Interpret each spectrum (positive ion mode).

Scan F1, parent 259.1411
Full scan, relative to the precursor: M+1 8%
peak 114.0666 999 = C4H8N3O+ (C6H11NO3 lost)
Best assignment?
Ion formula probably C10H19N4O4+. Eluted at 6.7 min.

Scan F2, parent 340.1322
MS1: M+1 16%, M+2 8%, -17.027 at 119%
peak 69.0455 61 = C3H5N2+ / peak 87.0269 70 = C4H7S+ / peak 107.0496 291 = C7H7O+ / peak 114.0375 150 = C5H8NS+ / peak 160.0426 46 = C6H10NO2S+ (C9H12N2O2 lost) / peak 189.0694 544 = C7H13N2O2S+ (C8H9NO2 lost) / peak 229.0643 93 = C9H13N2O3S+ (C6H9NO lost) / peak 295.1109 48 = C14H19N2O3S+ (CH3NO lost) / peak 305.0956 48 = C15H17N2O3S+ (H2O + NH3 lost) / peak 323.1060 999 = C15H19N2O4S+ (NH3 lost) / peak 340.1333 211 = C15H22N3O4S+ precursor
Best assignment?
Tentatively CC1(C)SC(CNC(=O)C(N)c2ccc(O)cc2)NC1C(=O)O or a related isomer (C15H21N3O4S, [M+H]+). Likely class: Carboxylic acids and derivatives. Eluted at 10.5 min.
Chance of each structure for C15H21N3O4S [M+H]+: CC1(C)SC(CNC(=O)C(N)c2ccc(O)cc2)NC1C(=O)O, p=0.39; other, p=0.61

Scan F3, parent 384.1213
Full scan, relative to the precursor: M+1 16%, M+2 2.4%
peak 69.0457 69 = C3H5N2+ / peak 70.0659 61 = C4H8N+ / peak 87.0270 197 = C4H7S+ / peak 107.0497 331 = C7H7O+ / peak 114.0374 280 = C5H8NS+ / peak 160.0428 347 = C6H10NO2S+ / peak 189.0692 759 / peak 191.0817 99 = C10H11N2O2+ (C6H11NO4S lost) / peak 229.0644 94 = C9H13N2O3S+ (C7H9NO3 lost) / peak 277.0993 62 = C14H17N2O2S+ (C2H5NO4 lost) / peak 323.1059 999 = C15H19N2O4S+ (CH3NO2 lost) / peak 340.1329 87 = C15H22N3O4S+ (CO2 lost) / peak 367.0958 562 = C16H19N2O6S+ (NH3 lost) / peak 384.1212 175 = C16H22N3O6S+ precursor
Best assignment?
Tentatively amoxicilloic acid, CC1(C)SC(C(NC(=O)C(N)c2ccc(O)cc2)C(=O)O)NC1C(=O)O or a related isomer (C16H21N3O6S, [M+H]+). Likely class: Carboxylic acids and derivatives. Eluted at 9.7 min.
Chance of each structure for C16H21N3O6S [M+H]+: amoxicilloic acid, CC1(C)SC(C(NC(=O)C(N)c2ccc(O)cc2)C(=O)O)NC1C(=O)O, p=0.37; CC(C)(S)C(N=CC(NC(=O)C(N)c1ccc(O)cc1)C(=O)O)C(=O)O, p=0.04; other, p=0.59

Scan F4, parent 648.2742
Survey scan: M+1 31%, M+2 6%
peak 82.0659 170 = C5H8N+ / peak 84.0452 108 = C4H6NO+ / peak 96.0450 154 = C5H6NO+ / peak 128.0710 184 = C6H10NO2+ / peak 138.0552 238 = C7H8NO2+ / peak 144.0655 67 = C6H10NO3+ / peak 168.0659 71 = C8H10NO3+ / peak 173.0920 123 = C7H13N2O3+ / peak 186.0764 78 = C8H12NO4+ / peak 191.1030 425 = C7H15N2O4+ / peak 301.1399 170 = C13H21N2O6+ / peak 320.1455 186 / peak 463.2036 72 / peak 648.2731 999 = C26H42N5O14+ precursor
What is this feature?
C26H42N5O14+; most likely C26H41N5O14 as [M+H]+. No structure assigned. Eluted at 10.5 min.
Chance of each structure: CC(=O)NC1C2OCC(O2)C(O)C1OC(C)C(=O)NC(C)C(=O)NC(CCC(=O)NC(CCCC(N)C(=O)O)C(=O)O)C(=O)O as [M+H]+, p=0.21; CC(=O)NC1C(O)OC(CO)C(O)C1OC(C)C(=O)NC(C)C(=O)NC(CCC(=O)NC(CCCC(N)C(=O)O)C(=O)O)C(=O)O as [M+H-H2O]+, p=0.13; other, p=0.66

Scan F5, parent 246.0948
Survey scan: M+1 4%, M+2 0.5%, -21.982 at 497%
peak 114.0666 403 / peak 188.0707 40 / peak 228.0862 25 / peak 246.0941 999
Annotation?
Composition C8H17NNaO6+; not identified further. Another ion of the same compound would help confirm this. Eluted at 8.6 min.

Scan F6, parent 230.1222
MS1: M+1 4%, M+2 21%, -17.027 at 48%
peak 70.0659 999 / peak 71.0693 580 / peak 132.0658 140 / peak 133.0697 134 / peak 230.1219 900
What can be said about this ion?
Ion formula probably C10H17N2O4+. The selected precursor is its M+1 isotope peak. Eluted at 10.2 min.

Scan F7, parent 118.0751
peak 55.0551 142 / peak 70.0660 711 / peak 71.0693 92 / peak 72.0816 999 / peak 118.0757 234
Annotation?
Small ions: 72.0816 C4H10N+, 70.0660 C4H8N+, 55.0551 C4H7+. Commonly read as 70.0660 (proline immonium), though other structures fit. The spectrum may be mixed. Eluted at 9.4 min.

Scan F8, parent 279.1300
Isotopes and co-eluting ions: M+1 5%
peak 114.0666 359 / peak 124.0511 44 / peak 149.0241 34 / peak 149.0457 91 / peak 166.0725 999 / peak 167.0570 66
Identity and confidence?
Formula candidates: C9H19N4O6+, score 0.81. Top candidate: [M+H]+ of C9H18N4O6. Assuming C9H19N4O6+: main product ions: 167.0570 C6H7N4O2+, 166.0725 C5H12NO5+, 124.0511 C5H6N3O+, 114.0666 C4H8N3O+. Eluted at 7.0 min.

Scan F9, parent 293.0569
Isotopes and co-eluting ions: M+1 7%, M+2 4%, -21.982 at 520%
peak 204.0092 242 = C8H7NNaO2S+ (C3H7NO2 lost) / peak 248.0354 573 = C10H11NNaO3S+ (CH3NO lost) / peak 276.0307 37 = C11H11NNaO4S+ (NH3 lost) / peak 293.0568 999 = C11H14N2NaO4S+ precursor
Best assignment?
[M+Na]+ of C11H14N2O4S, probably 3-(Cystein-S-yl)paracetamol, CC(=O)Nc1ccc(O)c(SCC(N)C(=O)O)c1. Eluted at 7.6 min.
Chance of each structure for C11H14N2O4S [M+Na]+: 3-(Cystein-S-yl)paracetamol, CC(=O)Nc1ccc(O)c(SCC(N)C(=O)O)c1, p=0.75; other, p=0.25

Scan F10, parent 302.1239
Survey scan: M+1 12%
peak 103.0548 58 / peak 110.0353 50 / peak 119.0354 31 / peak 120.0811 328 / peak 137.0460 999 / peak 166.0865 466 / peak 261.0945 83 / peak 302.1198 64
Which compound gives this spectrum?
Small ions: 120.0811 C8H10N+, 103.0548 C8H7+. Commonly read as 120.0811 (phenylalanine immonium), though other structures fit. Eluted at 7.2 min.

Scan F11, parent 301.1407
peak 81.0706 503 = C6H9+ / peak 84.0451 999 = C4H6NO+ / peak 102.0555 206 = C4H8NO2+ (C9H13NO4 lost) / peak 109.0650 214 = C7H9O+ (C6H12N2O5 lost) / peak 129.0659 393 = C5H9N2O2+ (C8H12O4 lost) / peak 130.0501 569 = C5H8NO3+ (C8H13NO3 lost) / peak 137.0599 605 = C8H9O2+ (C5H12N2O4 lost) / peak 147.0765 302 = C5H11N2O3+ (C8H10O3 lost) / peak 154.0861 278 = C8H12NO2+ (C5H9NO4 lost) / peak 172.0968 777 = C8H14NO3+ (C5H7NO3 lost) / peak 265.1185 364 = C13H17N2O4+ (2 H2O lost) / peak 283.1291 542 = C13H19N2O5+ (H2O lost) / peak 284.1131 217 = C13H18NO6+ (NH3 lost) / peak 301.1391 547 = C13H21N2O6+ precursor
What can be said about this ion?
C13H21N2O6+; most likely C13H20N2O6 as [M+H]+. No structure assigned. Likely class: Carboxylic acids and derivatives. The spectrum may be mixed. Eluted at 9.9 min.

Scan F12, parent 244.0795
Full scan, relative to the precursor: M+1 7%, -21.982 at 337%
peak 70.0658 32 = C4H8N+ (C4H7NaO6 lost) / peak 74.9827 7 / peak 83.0612 21 / peak 84.0451 45 = C4H6NO+ (C4H9NaO5 lost) / peak 95.0247 8 / peak 97.0292 15 = C5H5O2+ (C3H10NNaO4 lost) / peak 112.0510 138 / peak 116.0709 29 = C5H10NO2+ (C3H5NaO4 lost) / peak 130.0497 39 = C5H8NO3+ (C3H7NaO3 lost) / peak 131.9036 8 / peak 226.0693 111 = C8H13NNaO5+ (H2O lost) / peak 226.1191 77 / peak 227.1030 79 / peak 244.0794 999 = C8H15NNaO6+ precursor
What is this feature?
Likely N-acetylglucosamine, CC(=O)NC1C(O)OC(CO)C(O)C1O or a close isomer (C8H15NO6, [M+Na]+). Likely class: Organooxygen compounds. Another ion of the same compound would help confirm this. Eluted at 8.5 min.

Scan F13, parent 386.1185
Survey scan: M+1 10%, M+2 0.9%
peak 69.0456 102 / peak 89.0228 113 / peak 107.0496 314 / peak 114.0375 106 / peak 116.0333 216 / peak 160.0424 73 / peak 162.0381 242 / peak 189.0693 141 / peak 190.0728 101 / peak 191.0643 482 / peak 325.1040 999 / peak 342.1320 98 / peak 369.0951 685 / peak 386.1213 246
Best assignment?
Small ions: 116.0333 C4H6NO3+, 89.0228 C3H5O3+, 69.0456 C3H5N2+. Formula candidates: C16H24N3O4S2+, score 0.24. Eluted at 10.4 min.

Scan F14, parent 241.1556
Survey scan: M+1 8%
peak 58.0660 145 = C3H8N+ (C9H13NO3 lost) / peak 70.0659 32 = C4H8N+ (C8H13NO3 lost) / peak 84.0815 53 = C5H10N+ (C7H11NO3 lost) / peak 98.0968 6 = C6H12N+ (C6H9NO3 lost) / peak 196.0963 10 = C10H14NO3+ (C2H7N lost) / peak 241.1548 999 = C12H21N2O3+ precursor
What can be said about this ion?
Composition C12H21N2O3+; not identified further. Eluted at 6.8 min.
Chance of each structure: N,N-dimethyl-prolyl-proline, C[N+]1(C)CCCC1C(=O)N1CCCC1C(=O)O as [M]+, p=0.30; CN(C)CC1(C(=O)N2CCCC2C(=O)O)CC1 as [M+H]+ (in silico), p=0.03; CN(C)CCC=CC(=O)N1CCCC1C(=O)O as [M+H]+ (in silico), p=0.03; other, p=0.64

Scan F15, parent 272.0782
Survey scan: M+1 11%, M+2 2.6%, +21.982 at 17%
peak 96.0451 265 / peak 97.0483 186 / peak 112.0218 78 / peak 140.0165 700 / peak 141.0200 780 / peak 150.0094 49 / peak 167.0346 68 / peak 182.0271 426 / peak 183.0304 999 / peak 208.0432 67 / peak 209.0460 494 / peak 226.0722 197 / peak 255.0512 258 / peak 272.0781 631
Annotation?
Composition C11H15N2O4S+; not identified further. The selected precursor is its M+1 isotope peak. Eluted at 7.8 min.

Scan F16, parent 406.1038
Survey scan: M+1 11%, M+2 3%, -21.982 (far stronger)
peak 172.0405 43 / peak 213.0636 549 = C10H10N2NaO2+ (C6H11NO4S lost) / peak 230.0889 40 = C10H13N3NaO2+ (C6H8O4S lost) / peak 284.1372 659 = C14H19N3NaO2+ (C2H2O4S lost) / peak 362.1147 582 = C15H21N3NaO4S+ (CO2 lost) / peak 406.1036 999 = C16H21N3NaO6S+ precursor
What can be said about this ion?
Ion formula probably C16H21N3NaO6S+. Likely class: Carboxylic acids and derivatives. Eluted at 10.4 min.
Chance of each structure for C16H21N3O6S [M+Na]+: amoxicilloic acid, CC1(C)SC(C(NC(=O)C(N)c2ccc(O)cc2)C(=O)O)NC1C(=O)O, p=0.45; other, p=0.55

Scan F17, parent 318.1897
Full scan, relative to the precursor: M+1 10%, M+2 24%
peak 55.0552 50 = C4H7+ / peak 57.0343 22 = C3H5O+ / peak 60.0816 79 = C3H10N+ / peak 69.0706 18 = C5H9+ / peak 83.0862 50 = C6H11+ / peak 85.0291 326 = C4H5O2+ / peak 111.0809 20 = C7H11O+ / peak 139.0754 25 = C8H11O2+ (C7H17NO4 lost) / peak 144.1022 17 = C7H14NO2+ (C8H14O4 lost) / peak 157.0861 142 = C8H13O3+ (C7H15NO3 lost) / peak 175.0967 196 = C8H15O4+ (C7H13NO2 lost) / peak 241.1074 22 = C12H17O5+ (C3H11NO lost) / peak 259.1175 102 = C12H19O6+ (C3H9N lost) / peak 318.1912 999 = C15H28NO6+ precursor
What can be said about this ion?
A weak lead: CAR 8:1;O2, C15H27NO6, [M+H]+. Eluted at 8.0 min.

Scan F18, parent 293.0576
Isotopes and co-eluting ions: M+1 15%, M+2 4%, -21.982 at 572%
peak 204.0091 223 = C8H7NNaO2S+ (C3H7NO2 lost) / peak 248.0353 548 = C10H11NNaO3S+ (CH3NO lost) / peak 276.0306 35 = C11H11NNaO4S+ (NH3 lost) / peak 293.0566 999 = C11H14N2NaO4S+ precursor
Annotation?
[M+Na]+ of C11H14N2O4S, probably 3-(Cystein-S-yl)paracetamol, CC(=O)Nc1ccc(O)c(SCC(N)C(=O)O)c1. This scan alone may not settle the call. Eluted at 7.9 min.
Chance of each structure for C11H14N2O4S [M+Na]+: 3-(Cystein-S-yl)paracetamol, CC(=O)Nc1ccc(O)c(SCC(N)C(=O)O)c1, p=0.70; other, p=0.30

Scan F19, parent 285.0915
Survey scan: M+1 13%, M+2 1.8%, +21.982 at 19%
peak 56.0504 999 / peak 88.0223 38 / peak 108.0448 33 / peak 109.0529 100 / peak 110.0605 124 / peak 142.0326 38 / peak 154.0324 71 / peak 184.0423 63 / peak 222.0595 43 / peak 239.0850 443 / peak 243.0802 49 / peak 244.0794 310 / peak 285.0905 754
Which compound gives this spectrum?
Mass differences fit CH2O2 to 239.0850. Small ions: 56.0504 C3H6N+. Eluted at 9.0 min.

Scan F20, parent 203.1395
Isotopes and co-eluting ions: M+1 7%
peak 72.0452 48 = C3H6NO+ (C6H13NO2 lost) / peak 100.0762 999 = C5H10NO+ (C4H9NO2 lost) / peak 125.1075 51 = C7H13N2+ (C2H6O3 lost) / peak 126.0914 110 = C7H12NO+ (C2H7NO2 lost) / peak 143.1181 37 / peak 185.1285 75 = C9H17N2O2+ (H2O lost) / peak 186.1130 48 = C9H16NO3+ (NH3 lost) / peak 203.1392 803 = C9H19N2O3+ precursor
What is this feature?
Tentatively N-Acetylisoputreanine, CC(=O)NCCCNCCCC(=O)O (C9H18N2O3, [M+H]+). Likely class: Carboxylic acids and derivatives. Eluted at 9.2 min.
Chance of each structure for C9H18N2O3 [M+H]+: N-Acetylisoputreanine, CC(=O)NCCCNCCCC(=O)O, p=0.68; other, p=0.32

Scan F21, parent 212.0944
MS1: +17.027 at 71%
peak 58.0660 50 = C3H8N+ (C4H10O4S lost) / peak 59.0500 5 = C3H7O+ (C4H11NO3S lost) / peak 72.0815 38 = C4H10N+ (C3H8O4S lost) / peak 88.0763 12 = C4H10NO+ (C3H8O3S lost) / peak 90.0918 25 = C4H12NO+ (C3H6O3S lost) / peak 123.0113 28 = C3H7O3S+ (C4H11NO lost) / peak 168.0691 7 = C5H14NO3S+ (C2H4O lost) / peak 212.0952 999 = C7H18NO4S+ precursor
What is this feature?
Composition C7H18NO4S+; not identified further. Likely class: Organic sulfonic acids and derivatives. Eluted at 9.4 min.
Chance of each structure for C7H17NO4S [M+H]+: C[N+](C)(CCO)CCCS(=O)(=O)[O-], p=0.30; other, p=0.70

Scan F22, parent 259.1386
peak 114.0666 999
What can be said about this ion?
Ion formula probably C9H23O8+. Another ion of the same compound would help confirm this. Eluted at 6.8 min.

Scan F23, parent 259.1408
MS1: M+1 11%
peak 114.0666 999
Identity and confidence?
Formula candidates: C10H19N4O4+, score 0.57. Top candidate: [M+H]+ of C10H18N4O4. Eluted at 6.8 min.

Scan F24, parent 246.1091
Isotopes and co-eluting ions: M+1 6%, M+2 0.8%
peak 73.0292 102 = C3H5O2+ (C6H11N3O3 lost) / peak 114.0666 999 = C4H8N3O+ (C5H8O4 lost) / peak 246.1110 500 = C9H16N3O5+ precursor
What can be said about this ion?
Ion formula probably C9H16N3O5+. Eluted at 9.1 min.

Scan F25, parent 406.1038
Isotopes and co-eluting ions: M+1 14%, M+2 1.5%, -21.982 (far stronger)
peak 172.0402 65 / peak 213.0636 614 = C10H10N2NaO2+ (C6H11NO4S lost) / peak 230.0898 23 / peak 284.1370 736 = C14H19N3NaO2+ (C2H2O4S lost) / peak 300.3099 24 / peak 362.1146 622 = C15H21N3NaO4S+ (CO2 lost) / peak 406.1038 999 = C16H21N3NaO6S+ precursor
What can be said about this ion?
Ion formula probably C16H21N3NaO6S+. Likely class: Carboxylic acids and derivatives. Eluted at 10.4 min.
Chance of each structure for C16H21N3O6S [M+Na]+: amoxicilloic acid, CC1(C)SC(C(NC(=O)C(N)c2ccc(O)cc2)C(=O)O)NC1C(=O)O, p=0.45; other, p=0.55

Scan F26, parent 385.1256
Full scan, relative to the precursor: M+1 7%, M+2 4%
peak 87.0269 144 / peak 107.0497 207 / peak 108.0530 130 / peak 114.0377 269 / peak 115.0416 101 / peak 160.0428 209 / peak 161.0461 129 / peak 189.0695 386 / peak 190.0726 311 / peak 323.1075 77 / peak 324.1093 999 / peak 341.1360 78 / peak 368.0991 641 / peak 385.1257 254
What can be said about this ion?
Mass differences fit NH3 to 368.0991. Formula candidates: C17H25N2O4S2+, score 0.48. Eluted at 10.3 min.

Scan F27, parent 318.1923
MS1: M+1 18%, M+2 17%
peak 55.0553 39 = C4H7+ / peak 57.0344 19 = C3H5O+ / peak 60.0817 65 = C3H10N+ / peak 69.0707 21 = C5H9+ / peak 83.0862 36 = C6H11+ / peak 85.0291 306 = C4H5O2+ / peak 111.0811 19 = C7H11O+ / peak 139.0756 30 = C8H11O2+ (C7H17NO4 lost) / peak 144.1025 17 = C7H14NO2+ (C8H14O4 lost) / peak 157.0861 100 = C8H13O3+ (C7H15NO3 lost) / peak 175.0967 157 = C8H15O4+ (C7H13NO2 lost) / peak 241.1071 15 = C12H17O5+ (C3H11NO lost) / peak 259.1180 94 = C12H19O6+ (C3H9N lost) / peak 318.1912 999 = C15H28NO6+ precursor
Identity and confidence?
A weak lead: CAR 8:1;O2, C15H27NO6, [M+H]+. Eluted at 8.0 min.

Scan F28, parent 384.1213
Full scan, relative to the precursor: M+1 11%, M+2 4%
peak 69.0455 77 = C3H5N2+ / peak 87.0271 144 = C4H7S+ / peak 107.0496 323 = C7H7O+ / peak 114.0377 301 = C5H8NS+ / peak 160.0428 329 = C6H10NO2S+ / peak 183.0583 54 = C8H11N2OS+ / peak 189.0694 734 / peak 191.0814 59 = C10H11N2O2+ (C6H11NO4S lost) / peak 229.0650 83 = C9H13N2O3S+ (C7H9NO3 lost) / peak 277.1000 70 = C14H17N2O2S+ (C2H5NO4 lost) / peak 323.1061 999 = C15H19N2O4S+ (CH3NO2 lost) / peak 340.1333 74 = C15H22N3O4S+ (CO2 lost) / peak 367.0958 596 = C16H19N2O6S+ (NH3 lost) / peak 384.1245 164 = C16H22N3O6S+ precursor
Annotation?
Tentatively amoxicilloic acid, CC1(C)SC(C(NC(=O)C(N)c2ccc(O)cc2)C(=O)O)NC1C(=O)O or a related isomer (C16H21N3O6S, [M+H]+). Likely class: Carboxylic acids and derivatives. Eluted at 9.9 min.
Chance of each structure for C16H21N3O6S [M+H]+: amoxicilloic acid, CC1(C)SC(C(NC(=O)C(N)c2ccc(O)cc2)C(=O)O)NC1C(=O)O, p=0.37; CC(C)(S)C(N=CC(NC(=O)C(N)c1ccc(O)cc1)C(=O)O)C(=O)O, p=0.04; other, p=0.59

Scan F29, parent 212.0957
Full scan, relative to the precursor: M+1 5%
peak 58.0660 54 = C3H8N+ (C4H10O4S lost) / peak 59.0501 11 = C3H7O+ (C4H11NO3S lost) / peak 72.0815 44 = C4H10N+ (C3H8O4S lost) / peak 88.0765 15 = C4H10NO+ (C3H8O3S lost) / peak 90.0919 25 = C4H12NO+ (C3H6O3S lost) / peak 123.0114 37 = C3H7O3S+ (C4H11NO lost) / peak 168.0690 11 = C5H14NO3S+ (C2H4O lost) / peak 212.0952 999 = C7H18NO4S+ precursor
Which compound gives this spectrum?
Composition C7H18NO4S+; not identified further. Likely class: Organic sulfonic acids and derivatives. Eluted at 9.6 min.
Chance of each structure for C7H17NO4S [M+H]+: C[N+](C)(CCO)CCCS(=O)(=O)[O-], p=0.30; other, p=0.70

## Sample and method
Organism or sample type: Homo sapiens
Acquired on: Thermo Q Exactive HF hybrid Orbitrap
Clinical group: not peanut allergic (tolerant)
Material: feces
Time: infancy
Run details: allergic infant: Tolerant infant; chromatography: HILIC; SeQuant ZIC-pHILIC (150 x 2.1 mm,5um)
Title: Stool global metabolite levels in peanut allergy (Part 2)
